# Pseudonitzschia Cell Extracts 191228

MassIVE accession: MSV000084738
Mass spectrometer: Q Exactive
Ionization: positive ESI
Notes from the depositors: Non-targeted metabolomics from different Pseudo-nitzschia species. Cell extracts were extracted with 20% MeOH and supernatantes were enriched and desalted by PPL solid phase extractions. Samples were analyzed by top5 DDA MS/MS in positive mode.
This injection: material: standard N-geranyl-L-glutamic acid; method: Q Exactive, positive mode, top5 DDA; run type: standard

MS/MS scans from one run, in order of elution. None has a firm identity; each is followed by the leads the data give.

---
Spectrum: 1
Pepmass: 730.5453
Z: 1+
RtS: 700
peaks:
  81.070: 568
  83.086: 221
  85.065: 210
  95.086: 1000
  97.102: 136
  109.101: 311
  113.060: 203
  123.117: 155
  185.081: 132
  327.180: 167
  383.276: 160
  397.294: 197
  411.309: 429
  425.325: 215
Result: Best ion formula, uncertain: C40H76NO10+. This spectrum alone may not be enough to confirm it.
Assigned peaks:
81.070 = C6H9+
83.086 = C6H11+
85.065 = C5H9O+
95.086 = C7H11+
97.102 = C7H13+
109.101 = C8H13+
113.060 = C6H9O2+
123.117 = C9H15+
185.081 = C9H13O4+
327.180 = C17H27O6+

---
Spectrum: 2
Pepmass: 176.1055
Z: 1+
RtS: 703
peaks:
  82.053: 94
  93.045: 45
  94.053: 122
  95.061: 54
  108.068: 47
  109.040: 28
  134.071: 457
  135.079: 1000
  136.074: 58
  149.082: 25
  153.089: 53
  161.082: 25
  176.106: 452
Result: Unknown.

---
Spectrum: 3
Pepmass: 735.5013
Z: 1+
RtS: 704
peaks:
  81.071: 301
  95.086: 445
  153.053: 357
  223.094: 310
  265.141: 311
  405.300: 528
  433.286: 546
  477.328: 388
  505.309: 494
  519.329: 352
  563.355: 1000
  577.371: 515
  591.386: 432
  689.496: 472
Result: Best ion formula, uncertain: C40H72NaO10+.
Assigned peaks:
81.071 = C6H9+
95.086 = C7H11+
153.053 = C6H10NaO3+
223.094 = C10H16NaO4+
405.300 = C25H41O4+
519.329 = C28H48NaO7+
563.355 = C30H52NaO8+ (loss of C10H20O2)
577.371 = C31H54NaO8+ (loss of C9H18O2)
689.496 = C39H70NaO8+ (loss of CH2O2)

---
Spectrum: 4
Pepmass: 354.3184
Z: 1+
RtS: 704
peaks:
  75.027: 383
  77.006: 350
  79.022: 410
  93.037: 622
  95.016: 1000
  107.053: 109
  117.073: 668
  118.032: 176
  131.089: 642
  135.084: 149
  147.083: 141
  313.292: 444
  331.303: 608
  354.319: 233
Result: Unassigned.

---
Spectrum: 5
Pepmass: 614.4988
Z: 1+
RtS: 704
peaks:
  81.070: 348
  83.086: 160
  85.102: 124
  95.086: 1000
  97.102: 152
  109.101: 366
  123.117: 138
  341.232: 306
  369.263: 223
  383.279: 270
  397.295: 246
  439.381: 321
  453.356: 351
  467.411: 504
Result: Best ion formula, uncertain: C35H68NO7+.
Assigned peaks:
81.070 = C6H9+
83.086 = C6H11+
85.102 = C6H13+
95.086 = C7H11+
97.102 = C7H13+
109.101 = C8H13+
123.117 = C9H15+
341.232 = C19H33O5+
369.263 = C21H37O5+
383.279 = C22H39O5+
397.295 = C23H41O5+
467.411 = C29H55O4+ (loss of C6H13NO3)

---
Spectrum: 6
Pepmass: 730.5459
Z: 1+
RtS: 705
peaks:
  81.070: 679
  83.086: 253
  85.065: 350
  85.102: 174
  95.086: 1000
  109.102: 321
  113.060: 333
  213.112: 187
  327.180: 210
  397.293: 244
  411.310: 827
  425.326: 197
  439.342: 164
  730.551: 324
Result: Best ion formula, uncertain: C40H76NO10+. This spectrum alone may not be enough to confirm it.
Assigned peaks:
81.070 = C6H9+
83.086 = C6H11+
85.065 = C5H9O+
85.102 = C6H13+
95.086 = C7H11+
109.102 = C8H13+
113.060 = C6H9O2+
213.112 = C11H17O4+
327.180 = C17H27O6+
425.326 = C25H45O5+
439.342 = C26H47O5+
730.551 = precursor

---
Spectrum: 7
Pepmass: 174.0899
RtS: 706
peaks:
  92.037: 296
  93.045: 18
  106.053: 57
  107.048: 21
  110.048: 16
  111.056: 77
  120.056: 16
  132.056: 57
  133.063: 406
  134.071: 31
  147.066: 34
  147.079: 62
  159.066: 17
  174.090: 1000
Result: Losses from the precursor: HCN to 147.079.

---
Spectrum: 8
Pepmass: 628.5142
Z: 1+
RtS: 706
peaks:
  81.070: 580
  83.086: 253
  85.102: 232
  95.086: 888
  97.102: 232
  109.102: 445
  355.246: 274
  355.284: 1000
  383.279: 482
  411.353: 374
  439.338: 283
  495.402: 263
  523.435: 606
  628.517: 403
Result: Best ion formula, uncertain: C36H70NO7+.
Assigned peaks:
81.070 = C6H9+
83.086 = C6H11+
85.102 = C6H13+
95.086 = C7H11+
97.102 = C7H13+
109.102 = C8H13+
355.284 = C21H39O4+
523.435 = C32H59O5+ (loss of C4H11NO2)
628.517 = precursor
